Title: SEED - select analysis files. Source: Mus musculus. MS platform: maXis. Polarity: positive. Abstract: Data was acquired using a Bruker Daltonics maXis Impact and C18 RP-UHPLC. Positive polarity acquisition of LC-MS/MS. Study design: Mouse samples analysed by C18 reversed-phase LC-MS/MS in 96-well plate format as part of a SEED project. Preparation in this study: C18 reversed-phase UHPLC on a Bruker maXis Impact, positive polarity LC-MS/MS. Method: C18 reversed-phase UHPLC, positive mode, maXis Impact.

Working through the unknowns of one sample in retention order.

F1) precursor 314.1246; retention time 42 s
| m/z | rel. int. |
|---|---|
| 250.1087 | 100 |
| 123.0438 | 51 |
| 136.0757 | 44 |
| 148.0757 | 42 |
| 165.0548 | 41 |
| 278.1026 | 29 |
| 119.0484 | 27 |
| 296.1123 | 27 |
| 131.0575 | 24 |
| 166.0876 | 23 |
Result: Likely formula C14H19NO7 ([M+H]+, ion C14H20NO7+).
Annotated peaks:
  296.1123: C14H18NO6+
  278.1026: C14H16NO5+
  165.0548: C9H9O3+
  148.0757: C9H10NO+
  136.0757: C8H10NO+
  123.0438: C7H7O2+
  119.0484: C8H7O+
Ranked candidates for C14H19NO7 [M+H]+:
  O=C(O)C(Cc1ccc(O)cc1)NCC1(O)OCC(O)C1O (in silico): 14%
  O=C(O)C(Cc1ccc(O)cc1)NCC(=O)C(O)C(O)CO (in silico): 7%
  something else: 79%

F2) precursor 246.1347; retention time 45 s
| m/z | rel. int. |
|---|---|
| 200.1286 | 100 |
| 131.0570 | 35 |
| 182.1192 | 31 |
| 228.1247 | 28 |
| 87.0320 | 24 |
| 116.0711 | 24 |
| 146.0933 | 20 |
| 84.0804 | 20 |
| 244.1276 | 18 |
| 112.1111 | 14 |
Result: Best ion formula, uncertain: C11H20NO5+. This ion alone may not settle the call.
Annotated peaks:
  200.1286: C10H18NO3+
  116.0711: C5H10NO2+
  84.0804: C5H10N+

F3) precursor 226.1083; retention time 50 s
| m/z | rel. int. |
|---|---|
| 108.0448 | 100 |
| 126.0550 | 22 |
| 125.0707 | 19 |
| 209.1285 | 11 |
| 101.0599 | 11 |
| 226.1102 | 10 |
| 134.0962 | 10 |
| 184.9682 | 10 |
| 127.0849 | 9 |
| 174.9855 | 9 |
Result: Best ion formula, uncertain: C11H16NO4+. This spectrum alone may not be enough to confirm it.
Annotated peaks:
  134.0962: C9H12N+
  126.0550: C6H8NO2+
  108.0448: C6H6NO+
  101.0599: C5H9O2+

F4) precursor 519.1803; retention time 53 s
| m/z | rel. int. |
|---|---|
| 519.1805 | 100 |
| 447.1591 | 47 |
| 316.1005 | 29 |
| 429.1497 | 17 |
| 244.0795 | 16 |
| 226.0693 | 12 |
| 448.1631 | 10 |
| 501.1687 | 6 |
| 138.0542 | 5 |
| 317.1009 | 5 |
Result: [M+Na]+ of C19H32N2O13, probably (NAG)(NAM)-None, CC(=O)NC1C(OC2C(CO)OC(O)C(NC(C)=O)C2OC(C)C(=O)O)OC(CO)C(O)C1O. Likely class: Organooxygen compounds.
Annotated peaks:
  519.1805: C19H32N2NaO13+ (precursor)
  501.1687: C19H30N2NaO12+
  447.1591: C16H28N2NaO11+
  316.1005: C11H19NNaO8+
  244.0795: C8H15NNaO6+
  226.0693: C8H13NNaO5+
  138.0542: C7H8NO2+
Ranked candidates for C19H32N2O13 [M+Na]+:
  (NAG)(NAM)-None, CC(=O)NC1C(OC2C(CO)OC(O)C(NC(C)=O)C2OC(C)C(=O)O)OC(CO)C(O)C1O: 72%
  CC(=O)NC(C=O)C(OC(C)C(=O)O)C(OC1OC(CO)C(O)C(O)C1NC(C)=O)C(O)CO: 10%
  beta-MurNAc-(1->4)-GlcpNAc, CC(=O)NC1C(O)OC(CO)C(OC2OC(CO)C(O)C(OC(C)C(=O)O)C2NC(C)=O)C1O: 3%
  something else: 15%

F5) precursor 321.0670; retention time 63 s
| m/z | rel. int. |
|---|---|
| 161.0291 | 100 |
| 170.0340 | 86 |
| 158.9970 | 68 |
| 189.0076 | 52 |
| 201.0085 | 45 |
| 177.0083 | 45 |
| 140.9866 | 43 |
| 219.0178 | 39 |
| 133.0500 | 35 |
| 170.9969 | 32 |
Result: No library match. No formula scored well.

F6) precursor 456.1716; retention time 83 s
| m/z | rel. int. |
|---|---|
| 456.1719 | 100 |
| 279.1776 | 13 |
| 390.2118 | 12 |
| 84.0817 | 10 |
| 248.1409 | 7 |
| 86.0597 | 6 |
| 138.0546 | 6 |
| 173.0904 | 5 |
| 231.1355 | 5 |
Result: Likely formula C17H31N5O4S2 ([M+Na]+, ion C17H31N5NaO4S2+). This ion alone may not settle the call.
Annotated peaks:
  456.1719: C17H31N5NaO4S2+ (precursor)
  390.2118: C17H29N5NaO4+
  231.1355: C13H20NaO2+
  173.0904: C5H14N2NaO3+
  138.0546: C7H8NO2+
  86.0597: C4H8NO+
  84.0817: C5H10N+

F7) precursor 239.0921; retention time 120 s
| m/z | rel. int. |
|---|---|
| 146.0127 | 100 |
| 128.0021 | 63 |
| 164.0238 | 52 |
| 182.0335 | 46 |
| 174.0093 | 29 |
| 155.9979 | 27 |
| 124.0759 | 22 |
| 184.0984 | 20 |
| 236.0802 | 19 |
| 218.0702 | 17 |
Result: Reads as calcium adduct ion (CaC6H19N2O5+).

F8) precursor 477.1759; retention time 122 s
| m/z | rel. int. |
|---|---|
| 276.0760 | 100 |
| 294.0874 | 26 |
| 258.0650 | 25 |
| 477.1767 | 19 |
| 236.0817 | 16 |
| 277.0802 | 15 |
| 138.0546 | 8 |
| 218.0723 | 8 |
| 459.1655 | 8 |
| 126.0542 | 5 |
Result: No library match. Candidate ion formulas, none certain: C23H24F3N4O4+, score 0.12. Low-mass fragments fit 138.0546 C7H8NO2+.

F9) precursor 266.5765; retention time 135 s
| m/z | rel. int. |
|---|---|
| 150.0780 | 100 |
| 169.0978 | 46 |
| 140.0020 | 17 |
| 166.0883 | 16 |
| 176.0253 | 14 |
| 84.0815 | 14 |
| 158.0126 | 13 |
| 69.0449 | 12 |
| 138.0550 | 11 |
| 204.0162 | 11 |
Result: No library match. No formula scored well.

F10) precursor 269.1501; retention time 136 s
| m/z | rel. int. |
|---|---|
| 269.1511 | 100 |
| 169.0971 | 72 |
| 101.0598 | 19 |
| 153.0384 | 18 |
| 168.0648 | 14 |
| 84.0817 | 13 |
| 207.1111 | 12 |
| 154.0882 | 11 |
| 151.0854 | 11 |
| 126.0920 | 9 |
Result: Best ion formula, uncertain: C13H21N2O4+.
Annotated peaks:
  269.1511: C13H21N2O4+ (precursor)
  169.0971: C8H13N2O2+
  168.0648: C8H10NO3+
  126.0920: C7H12NO+
  101.0598: C5H9O2+
  84.0817: C5H10N+

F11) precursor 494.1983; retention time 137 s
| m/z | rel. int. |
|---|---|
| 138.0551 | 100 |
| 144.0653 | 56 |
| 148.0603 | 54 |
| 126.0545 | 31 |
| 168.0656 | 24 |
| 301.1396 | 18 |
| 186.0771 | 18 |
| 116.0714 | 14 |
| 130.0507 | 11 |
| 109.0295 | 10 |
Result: [M+H]+ of C19H31N3O12; a weak lead is CC(=O)NC1C(O)OC(CO)C(O)C1OC(C)C(=O)NC(C)C(=O)NC(CCC(=O)O)C(=O)O or something close to it.
Annotated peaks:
  301.1396: C13H21N2O6+
  186.0771: C8H12NO4+
  168.0656: C8H10NO3+
  148.0603: C5H10NO4+
  144.0653: C6H10NO3+
  138.0551: C7H8NO2+
  130.0507: C5H8NO3+
  126.0545: C6H8NO2+
  116.0714: C5H10NO2+
Ranked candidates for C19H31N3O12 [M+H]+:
  CC(=O)NC1C(O)OC(CO)C(O)C1OC(C)C(=O)NC(C)C(=O)NC(CCC(=O)O)C(=O)O: 46%
  something else: 54%

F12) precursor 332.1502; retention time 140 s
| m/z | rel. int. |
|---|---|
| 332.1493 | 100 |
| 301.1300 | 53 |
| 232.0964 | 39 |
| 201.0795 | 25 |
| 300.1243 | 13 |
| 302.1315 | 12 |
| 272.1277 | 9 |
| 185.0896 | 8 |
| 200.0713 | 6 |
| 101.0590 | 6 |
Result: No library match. No formula scored well. Losses from the precursor: CH4O to 300.1243, C2H4O2 to 272.1277.

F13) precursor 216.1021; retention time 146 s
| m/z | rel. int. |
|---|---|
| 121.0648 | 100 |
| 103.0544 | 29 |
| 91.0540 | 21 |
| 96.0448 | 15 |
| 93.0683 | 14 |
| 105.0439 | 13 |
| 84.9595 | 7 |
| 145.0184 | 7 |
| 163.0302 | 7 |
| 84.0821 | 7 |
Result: Likely formula C13H13NO2 ([M+H]+, ion C13H14NO2+).
Annotated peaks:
  121.0648: C8H9O+
  103.0544: C8H7+
  96.0448: C5H6NO+
  91.0540: C7H7+

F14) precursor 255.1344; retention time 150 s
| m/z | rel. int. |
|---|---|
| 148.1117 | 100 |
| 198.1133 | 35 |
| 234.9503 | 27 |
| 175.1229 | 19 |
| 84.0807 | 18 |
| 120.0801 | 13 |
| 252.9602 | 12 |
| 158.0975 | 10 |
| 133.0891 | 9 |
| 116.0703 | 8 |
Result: Best ion formula, uncertain: C12H19N2O4+. This ion alone may not settle the call.
Annotated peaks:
  198.1133: C10H16NO3+
  175.1229: C11H15N2+
  148.1117: C10H14N+
  120.0801: C8H10N+
  116.0703: C5H10NO2+
  84.0807: C5H10N+

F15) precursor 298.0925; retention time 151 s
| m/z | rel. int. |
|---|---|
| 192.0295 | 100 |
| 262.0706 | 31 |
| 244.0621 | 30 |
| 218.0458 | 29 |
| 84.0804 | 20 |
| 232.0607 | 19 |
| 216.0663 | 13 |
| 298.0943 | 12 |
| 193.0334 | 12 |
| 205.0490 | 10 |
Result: Best ion formula, uncertain: C13H16NO7+.
Annotated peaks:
  298.0943: C13H16NO7+ (precursor)
  262.0706: C13H12NO5+
  232.0607: C12H10NO4+
  218.0458: C11H8NO4+
  216.0663: C12H10NO3+
  205.0490: C11H9O4+
  192.0295: C9H6NO4+
  84.0804: C5H10N+

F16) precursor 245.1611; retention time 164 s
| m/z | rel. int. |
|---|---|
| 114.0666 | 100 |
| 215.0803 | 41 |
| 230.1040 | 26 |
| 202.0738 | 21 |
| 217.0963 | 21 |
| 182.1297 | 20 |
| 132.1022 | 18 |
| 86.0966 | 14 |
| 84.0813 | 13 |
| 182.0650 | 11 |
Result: Likely formula C10H20N4O3 ([M+H]+, ion C10H21N4O3+).
Annotated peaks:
  182.1297: C9H16N3O+
  132.1022: C6H14NO2+
  114.0666: C4H8N3O+
  86.0966: C5H12N+
  84.0813: C5H10N+
Ranked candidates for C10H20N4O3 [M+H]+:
  CCC(C)C(NC(=O)CN(C)C(=N)N)C(=O)O: 8%
  CC(C)CC(NC(=O)CN(C)C(=N)N)C(=O)O: 7%
  something else: 85%

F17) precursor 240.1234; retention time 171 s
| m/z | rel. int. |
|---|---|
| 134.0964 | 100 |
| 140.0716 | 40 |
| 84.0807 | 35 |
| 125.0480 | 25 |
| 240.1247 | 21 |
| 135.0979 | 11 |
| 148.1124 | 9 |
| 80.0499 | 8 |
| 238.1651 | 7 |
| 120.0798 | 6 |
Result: Best ion formula, uncertain: C12H18NO4+. This spectrum alone may not be enough to confirm it.
Annotated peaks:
  240.1247: C12H18NO4+ (precursor)
  148.1124: C10H14N+
  140.0716: C7H10NO2+
  134.0964: C9H12N+
  125.0480: C6H7NO2+•
  84.0807: C5H10N+
  80.0499: C5H6N+

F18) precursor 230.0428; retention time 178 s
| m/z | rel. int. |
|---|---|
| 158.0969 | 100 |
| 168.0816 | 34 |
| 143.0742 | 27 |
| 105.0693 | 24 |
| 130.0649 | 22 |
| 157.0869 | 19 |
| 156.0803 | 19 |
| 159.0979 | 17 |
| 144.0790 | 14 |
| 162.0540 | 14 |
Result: Best ion formula, uncertain: C10H9NNaO4+. Some main peaks are unassigned, so the spectrum may be mixed.

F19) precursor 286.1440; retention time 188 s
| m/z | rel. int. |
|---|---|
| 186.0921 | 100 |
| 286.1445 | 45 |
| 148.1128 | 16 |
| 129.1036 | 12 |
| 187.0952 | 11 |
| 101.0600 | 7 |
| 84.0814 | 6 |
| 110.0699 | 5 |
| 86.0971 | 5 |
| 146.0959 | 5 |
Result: Likely formula C17H19NO3 ([M+H]+, ion C17H20NO3+).
Annotated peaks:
  286.1445: C17H20NO3+ (precursor)
  186.0921: C12H12NO+
  148.1128: C10H14N+
  146.0959: C10H12N+
  101.0600: C5H9O2+
  86.0971: C5H12N+
  84.0814: C5H10N+

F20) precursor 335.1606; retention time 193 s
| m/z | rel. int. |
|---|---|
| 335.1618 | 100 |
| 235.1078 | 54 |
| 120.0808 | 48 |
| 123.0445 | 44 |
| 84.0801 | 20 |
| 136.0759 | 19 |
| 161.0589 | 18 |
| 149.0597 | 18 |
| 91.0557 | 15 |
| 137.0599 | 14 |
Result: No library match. Candidate ion formulas, none certain: C17H23N2O5+, score 0.45. Low-mass fragments fit 137.0599 C8H9O2+, 136.0759 C8H10NO+, 123.0445 C7H7O2+, 120.0808 C8H10N+. Commonly read as 136.0759 (tyrosine immonium), 120.0808 (phenylalanine immonium), though other structures fit.

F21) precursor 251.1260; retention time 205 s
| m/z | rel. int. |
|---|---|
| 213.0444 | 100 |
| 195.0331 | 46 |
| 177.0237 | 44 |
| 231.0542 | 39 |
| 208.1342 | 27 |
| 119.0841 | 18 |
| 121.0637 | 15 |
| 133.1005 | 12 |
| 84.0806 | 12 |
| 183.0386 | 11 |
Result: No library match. No formula scored well. Losses from the precursor: C5H8O4 to 119.0841. Low-mass fragments fit 84.0806 C5H10N+.

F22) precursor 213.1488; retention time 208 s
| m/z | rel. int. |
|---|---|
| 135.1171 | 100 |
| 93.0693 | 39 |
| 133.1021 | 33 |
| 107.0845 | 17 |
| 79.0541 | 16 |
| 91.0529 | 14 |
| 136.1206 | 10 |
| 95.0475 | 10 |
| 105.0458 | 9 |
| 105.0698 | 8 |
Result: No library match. No formula scored well. Low-mass fragments fit 135.1171 C10H15+, 93.0693 C7H9+, 79.0541 C6H7+.

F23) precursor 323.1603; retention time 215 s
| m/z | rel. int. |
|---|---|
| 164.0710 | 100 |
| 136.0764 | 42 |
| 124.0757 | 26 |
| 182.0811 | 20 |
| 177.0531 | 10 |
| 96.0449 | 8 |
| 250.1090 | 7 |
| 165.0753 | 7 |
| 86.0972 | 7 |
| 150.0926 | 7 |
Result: Best ion formula, uncertain: C16H23N2O5+.
Annotated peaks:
  182.0811: C9H12NO3+
  164.0710: C9H10NO2+
  136.0764: C8H10NO+
  124.0757: C7H10NO+
  96.0449: C5H6NO+
  86.0972: C5H12N+

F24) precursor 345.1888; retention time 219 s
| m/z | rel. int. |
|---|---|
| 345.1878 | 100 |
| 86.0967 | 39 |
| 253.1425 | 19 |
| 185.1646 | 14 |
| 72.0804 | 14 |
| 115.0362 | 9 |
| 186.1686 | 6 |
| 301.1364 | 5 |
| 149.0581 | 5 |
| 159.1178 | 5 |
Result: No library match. No formula scored well. Low-mass fragments fit 86.0967 C5H12N+, 72.0804 C4H10N+. Commonly read as 86.0967 (leucine or isoleucine immonium), though other structures fit.

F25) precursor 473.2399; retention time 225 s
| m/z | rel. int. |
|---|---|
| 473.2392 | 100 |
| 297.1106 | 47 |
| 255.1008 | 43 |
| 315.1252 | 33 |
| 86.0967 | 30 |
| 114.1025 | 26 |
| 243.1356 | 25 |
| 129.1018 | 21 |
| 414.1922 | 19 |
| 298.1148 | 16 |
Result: Best ion formula, uncertain: C24H33N4O6+. This spectrum alone may not be enough to confirm it.
Annotated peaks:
  414.1922: C23H28NO6+
  315.1252: C21H17NO2+•
  297.1106: C16H15N3O3+•
  255.1008: C16H15O3+
  129.1018: C6H13N2O+
  114.1025: C5H12N3+
  86.0967: C5H12N+

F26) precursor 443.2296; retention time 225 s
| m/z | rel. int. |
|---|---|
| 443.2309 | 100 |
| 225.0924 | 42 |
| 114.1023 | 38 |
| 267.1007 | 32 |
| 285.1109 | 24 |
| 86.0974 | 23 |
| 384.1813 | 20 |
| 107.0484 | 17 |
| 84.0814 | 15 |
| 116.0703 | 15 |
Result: Best ion formula, uncertain: C23H31N4O5+.
Annotated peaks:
  443.2309: C23H31N4O5+ (precursor)
  384.1813: C22H26NO5+
  285.1109: C15H15N3O3+•
  116.0703: C5H10NO2+
  114.1023: C5H12N3+
  107.0484: C7H7O+
  86.0974: C5H12N+
  84.0814: C5H10N+

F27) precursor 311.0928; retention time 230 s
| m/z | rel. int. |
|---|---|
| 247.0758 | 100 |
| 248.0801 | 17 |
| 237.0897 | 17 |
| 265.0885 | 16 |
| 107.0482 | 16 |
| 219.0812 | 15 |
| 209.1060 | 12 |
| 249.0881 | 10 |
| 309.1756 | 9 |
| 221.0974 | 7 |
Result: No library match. No formula scored well. Losses from the precursor: CH2O2 + H2O to 247.0758.

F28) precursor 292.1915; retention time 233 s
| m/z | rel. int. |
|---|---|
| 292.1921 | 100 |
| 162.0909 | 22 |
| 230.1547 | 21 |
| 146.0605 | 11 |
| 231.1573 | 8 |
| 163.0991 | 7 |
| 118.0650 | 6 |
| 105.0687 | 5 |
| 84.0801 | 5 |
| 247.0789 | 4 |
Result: Likely formula C17H25NO3 ([M+H]+, ion C17H26NO3+).
Annotated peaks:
  292.1921: C17H26NO3+ (precursor)
  230.1547: C15H20NO+
  163.0991: C10H13NO+•
  162.0909: C10H12NO+
  146.0605: C9H8NO+
  118.0650: C8H8N+
  84.0801: C5H10N+

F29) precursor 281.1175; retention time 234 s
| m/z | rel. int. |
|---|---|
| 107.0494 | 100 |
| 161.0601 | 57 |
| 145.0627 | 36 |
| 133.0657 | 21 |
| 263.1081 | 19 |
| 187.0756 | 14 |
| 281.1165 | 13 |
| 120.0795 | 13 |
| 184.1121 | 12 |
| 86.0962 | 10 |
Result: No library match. No formula scored well. Low-mass fragments fit 107.0494 C7H7O+, 86.0962 C5H12N+.

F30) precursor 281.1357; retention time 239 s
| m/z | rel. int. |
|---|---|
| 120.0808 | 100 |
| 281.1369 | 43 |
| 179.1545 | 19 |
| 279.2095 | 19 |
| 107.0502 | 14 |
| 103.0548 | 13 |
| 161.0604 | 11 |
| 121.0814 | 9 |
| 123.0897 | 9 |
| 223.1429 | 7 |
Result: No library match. No formula scored well. Low-mass fragments fit 120.0808 C8H10N+, 103.0548 C8H7+. Commonly read as 120.0808 (phenylalanine immonium), though other structures fit.

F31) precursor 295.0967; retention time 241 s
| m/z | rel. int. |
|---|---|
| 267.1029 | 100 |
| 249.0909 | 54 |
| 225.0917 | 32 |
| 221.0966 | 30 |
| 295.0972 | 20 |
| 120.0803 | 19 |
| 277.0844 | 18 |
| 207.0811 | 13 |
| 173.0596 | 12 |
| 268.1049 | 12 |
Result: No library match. No formula scored well. Losses from the precursor: CH2O2 to 249.0909, C2H2O3 to 221.0966. Low-mass fragments fit 120.0803 C8H10N+. Commonly read as 120.0803 (phenylalanine immonium), though other structures fit.

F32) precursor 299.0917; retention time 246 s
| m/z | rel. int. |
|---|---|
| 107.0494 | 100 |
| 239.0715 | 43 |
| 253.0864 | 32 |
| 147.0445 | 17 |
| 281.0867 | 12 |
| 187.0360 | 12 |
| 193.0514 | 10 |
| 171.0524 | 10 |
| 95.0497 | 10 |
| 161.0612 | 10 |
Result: [M+H]+ of C17H14O5; best candidate, uncertain: O=C1C=C(c2ccc(O)cc2O)C(Cc2ccc(O)cc2)O1.
Annotated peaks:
  253.0864: C16H13O3+
  147.0445: C9H7O2+
  107.0494: C7H7O+
  95.0497: C6H7O+
Ranked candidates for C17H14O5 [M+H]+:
  O=C1C=C(c2ccc(O)cc2O)C(Cc2ccc(O)cc2)O1: 67%
  something else: 33%

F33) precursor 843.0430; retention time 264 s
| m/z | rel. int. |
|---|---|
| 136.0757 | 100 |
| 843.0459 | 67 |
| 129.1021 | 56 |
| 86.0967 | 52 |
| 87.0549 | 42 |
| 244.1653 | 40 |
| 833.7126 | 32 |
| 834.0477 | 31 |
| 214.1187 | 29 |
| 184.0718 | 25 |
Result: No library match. No formula scored well. Low-mass fragments fit 136.0757 C8H10NO+, 129.1021 C6H13N2O+, 87.0549 C3H7N2O+, 86.0967 C5H12N+. Commonly read as 136.0757 (tyrosine immonium), though other structures fit.

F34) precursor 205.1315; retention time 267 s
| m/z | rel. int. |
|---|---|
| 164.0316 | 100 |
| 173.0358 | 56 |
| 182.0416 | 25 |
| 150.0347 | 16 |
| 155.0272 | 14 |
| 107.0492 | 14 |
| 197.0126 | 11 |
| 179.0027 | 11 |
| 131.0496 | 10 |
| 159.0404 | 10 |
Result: Best ion formula, uncertain: C10H18N2NaO+. This ion alone may not settle the call. Some main peaks are unassigned, so the spectrum may be mixed.
